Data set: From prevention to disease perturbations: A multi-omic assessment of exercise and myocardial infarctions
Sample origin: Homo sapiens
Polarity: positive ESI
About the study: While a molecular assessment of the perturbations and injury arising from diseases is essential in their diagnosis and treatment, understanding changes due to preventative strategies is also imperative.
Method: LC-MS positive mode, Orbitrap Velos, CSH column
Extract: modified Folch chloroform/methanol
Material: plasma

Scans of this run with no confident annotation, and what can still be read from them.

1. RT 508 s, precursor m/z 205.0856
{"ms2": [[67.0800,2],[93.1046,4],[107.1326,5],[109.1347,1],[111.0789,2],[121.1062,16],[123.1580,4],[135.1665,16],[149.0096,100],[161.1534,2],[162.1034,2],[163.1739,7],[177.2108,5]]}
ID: Composition C12H13O3+; not identified further. A better scan would help confirm this. Some main peaks are unassigned, so the spectrum may be mixed.

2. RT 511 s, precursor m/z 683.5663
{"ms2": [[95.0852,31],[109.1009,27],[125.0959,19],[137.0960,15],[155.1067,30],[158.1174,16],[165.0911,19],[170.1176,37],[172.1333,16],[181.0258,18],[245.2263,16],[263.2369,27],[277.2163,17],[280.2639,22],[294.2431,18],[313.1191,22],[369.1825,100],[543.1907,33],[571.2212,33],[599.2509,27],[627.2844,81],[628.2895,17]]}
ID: Low-mass fragments fit 172.1333 C9H18NO2+, 170.1176 C9H16NO2+, 158.1174 C8H16NO2+, 155.1067 C9H15O2+, 137.0960 C9H13O+, 125.0959 C8H13O+, 109.1009 C8H13+, 95.0852 C7H11+.

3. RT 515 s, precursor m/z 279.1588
{"ms2": [[95.0853,3],[109.1010,2],[123.1164,2],[135.1170,1],[137.1320,1],[149.0233,100,"C8H5O3+ (loss of C8H18O)"],[243.2132,1],[261.2213,2]]}
ID: Likely formula C16H22O4 ([M+H]+, ion C16H23O4+). Likely class: Benzene and substituted derivatives.
Ranked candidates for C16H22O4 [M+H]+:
- Dibutyl phthalate, CCCCOC(=O)c1ccccc1C(=O)OCCCC, p=0.30
- Diisobutyl phthalate, CC(C)COC(=O)c1ccccc1C(=O)OCC(C)C, p=0.07
- MEHP, CCCCC(CC)COC(=O)c1ccccc1C(=O)O, p=0.05
- none of these, p=0.58
